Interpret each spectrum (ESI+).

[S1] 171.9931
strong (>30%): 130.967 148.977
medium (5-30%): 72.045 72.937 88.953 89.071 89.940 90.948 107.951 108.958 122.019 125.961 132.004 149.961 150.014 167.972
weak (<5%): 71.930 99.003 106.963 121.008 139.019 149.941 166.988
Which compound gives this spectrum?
Reads as inorganic or metal-containing ion. This scan alone may not settle the call. Estimated probability 0.78. Retention time: 8.8 min.

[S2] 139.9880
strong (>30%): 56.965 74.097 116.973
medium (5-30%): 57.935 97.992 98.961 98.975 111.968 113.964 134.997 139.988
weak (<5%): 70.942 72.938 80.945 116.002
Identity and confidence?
Reads as inorganic or metal-containing ion. Estimated probability 0.80. Retention time: 8.8 min.

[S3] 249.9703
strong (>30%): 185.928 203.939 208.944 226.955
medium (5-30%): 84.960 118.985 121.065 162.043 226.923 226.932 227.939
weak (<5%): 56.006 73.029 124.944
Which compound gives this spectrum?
Reads as inorganic or metal-containing ion. Estimated probability 0.80. Retention time: 8.9 min.

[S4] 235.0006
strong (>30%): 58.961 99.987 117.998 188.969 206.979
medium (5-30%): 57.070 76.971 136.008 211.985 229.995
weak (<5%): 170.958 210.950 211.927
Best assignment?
Reads as inorganic or metal-containing ion. Estimated probability 0.80. Retention time: 8.7 min.

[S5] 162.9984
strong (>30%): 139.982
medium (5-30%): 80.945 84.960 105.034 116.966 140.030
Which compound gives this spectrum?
Reads as inorganic or metal-containing ion. Estimated probability 0.80. Retention time: 8.7 min.

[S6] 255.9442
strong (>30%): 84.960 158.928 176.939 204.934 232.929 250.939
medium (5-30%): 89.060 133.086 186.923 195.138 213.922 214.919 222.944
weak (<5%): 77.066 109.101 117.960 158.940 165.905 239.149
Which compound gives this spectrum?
Reads as inorganic or metal-containing ion. Estimated probability 0.80. Retention time: 8.7 min.

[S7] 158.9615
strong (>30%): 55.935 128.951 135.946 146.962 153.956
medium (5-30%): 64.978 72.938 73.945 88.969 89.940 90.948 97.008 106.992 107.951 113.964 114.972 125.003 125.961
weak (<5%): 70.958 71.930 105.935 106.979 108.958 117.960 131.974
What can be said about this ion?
Reads as inorganic or metal-containing ion. Estimated probability 0.80. Retention time: 8.9 min.

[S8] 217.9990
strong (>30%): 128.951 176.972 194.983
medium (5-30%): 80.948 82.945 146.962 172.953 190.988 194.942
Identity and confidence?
Reads as inorganic or metal-containing ion. Estimated probability 0.80. Retention time: 8.8 min.

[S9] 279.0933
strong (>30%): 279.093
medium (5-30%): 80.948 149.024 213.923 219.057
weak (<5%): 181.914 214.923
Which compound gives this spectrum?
Tentative composition C18H16OP+. This scan alone may not settle the call. Retention time: 8.9 min.

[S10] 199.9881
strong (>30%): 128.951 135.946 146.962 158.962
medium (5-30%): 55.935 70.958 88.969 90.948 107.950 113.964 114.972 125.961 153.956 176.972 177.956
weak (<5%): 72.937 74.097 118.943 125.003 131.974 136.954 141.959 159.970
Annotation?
Reads as inorganic or metal-containing ion. Estimated probability 0.80. Retention time: 8.8 min.

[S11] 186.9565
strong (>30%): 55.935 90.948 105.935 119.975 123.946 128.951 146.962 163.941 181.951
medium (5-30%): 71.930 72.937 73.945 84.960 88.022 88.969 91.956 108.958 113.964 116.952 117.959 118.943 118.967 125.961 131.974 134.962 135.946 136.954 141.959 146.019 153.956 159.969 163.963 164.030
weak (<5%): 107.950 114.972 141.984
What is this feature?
Reads as inorganic or metal-containing ion. Estimated probability 0.80. Retention time: 8.8 min.

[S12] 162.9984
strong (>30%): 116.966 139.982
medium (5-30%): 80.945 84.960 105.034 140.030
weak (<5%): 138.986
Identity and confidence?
Reads as inorganic or metal-containing ion. Estimated probability 0.80. Retention time: 8.9 min.

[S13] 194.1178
strong (>30%): 135.044 [C8H7O2+] 194.118 [C11H16NO2+ (precursor)]
medium (5-30%): 58.066 [C3H8N+]
weak (<5%): 58.961 107.049 [C7H7O+] 116.968 136.048 138.066
Best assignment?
Tentatively (4-carboxyphenyl)methyl-trimethylazanium, C[N+](C)(C)Cc1ccc(C(=O)O)cc1 (C11H16NO2, [M]+). Estimated probability 0.57. Retention time: 8.9 min.
Possible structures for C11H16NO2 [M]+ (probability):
  0.57 (4-carboxyphenyl)methyl-trimethylazanium, C[N+](C)(C)Cc1ccc(C(=O)O)cc1
  0.06 (3-carboxyphenyl)methyl-trimethylazanium, C[N+](C)(C)Cc1cccc(C(=O)O)c1
  0.37 other

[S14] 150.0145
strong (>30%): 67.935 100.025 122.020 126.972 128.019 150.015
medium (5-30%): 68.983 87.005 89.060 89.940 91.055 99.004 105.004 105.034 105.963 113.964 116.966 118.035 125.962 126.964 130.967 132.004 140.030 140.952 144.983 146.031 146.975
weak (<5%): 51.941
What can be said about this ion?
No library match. No confident formula. Neutral losses: CO to 122.020. Retention time: 8.9 min.

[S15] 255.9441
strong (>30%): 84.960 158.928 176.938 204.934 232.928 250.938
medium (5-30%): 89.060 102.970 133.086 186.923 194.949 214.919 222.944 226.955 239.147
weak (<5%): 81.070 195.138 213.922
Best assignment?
Reads as inorganic or metal-containing ion. Estimated probability 0.80. Retention time: 8.9 min.

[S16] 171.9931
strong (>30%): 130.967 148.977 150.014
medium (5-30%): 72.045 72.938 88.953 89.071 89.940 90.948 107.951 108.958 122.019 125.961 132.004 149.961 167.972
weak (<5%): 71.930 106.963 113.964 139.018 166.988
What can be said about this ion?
Reads as inorganic or metal-containing ion. This scan alone may not settle the call. Estimated probability 0.78. Retention time: 9.0 min.

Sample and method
Instrument: Q-Exactive plus
Run type: blank
Dataset: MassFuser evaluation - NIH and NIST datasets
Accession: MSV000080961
